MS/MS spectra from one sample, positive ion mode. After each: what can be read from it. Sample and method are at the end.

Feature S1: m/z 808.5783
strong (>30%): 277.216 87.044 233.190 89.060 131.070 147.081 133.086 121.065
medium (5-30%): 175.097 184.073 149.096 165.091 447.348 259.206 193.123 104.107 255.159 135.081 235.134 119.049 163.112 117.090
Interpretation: Low-mass fragments fit 133.086 C6H13O3+, 121.065 C8H9O+, 104.107 C5H14NO+, 89.060 C4H9O2+, 87.044 C4H7O2+. No formula scored well. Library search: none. Retention time: 10.9 min.

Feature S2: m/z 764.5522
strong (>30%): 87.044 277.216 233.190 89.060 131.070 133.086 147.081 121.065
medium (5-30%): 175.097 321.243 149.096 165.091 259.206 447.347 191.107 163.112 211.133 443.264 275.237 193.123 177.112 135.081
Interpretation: Low-mass fragments fit 149.096 C10H13O+, 89.060 C4H9O2+, 87.044 C4H7O2+. No formula scored well. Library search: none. Retention time: 10.9 min.

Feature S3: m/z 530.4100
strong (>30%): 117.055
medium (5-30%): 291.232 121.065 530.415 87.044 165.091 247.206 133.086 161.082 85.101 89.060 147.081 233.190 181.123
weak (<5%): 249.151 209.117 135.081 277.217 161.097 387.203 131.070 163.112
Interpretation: Low-mass fragments fit 121.065 C8H9O+, 117.055 C5H9O3+, 89.060 C4H9O2+, 87.044 C4H7O2+, 85.101 C6H13+. No formula scored well. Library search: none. Retention time: 10.9 min.

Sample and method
Study organism: Pseudonitzschia
Mass spectrometer: Q-Exactive
Sample metadata: setting: coastal seawater site; extract: unfiltered; material: coastal seawater dissolved organic matter
Project: Pseudonitzschia Metabolomes
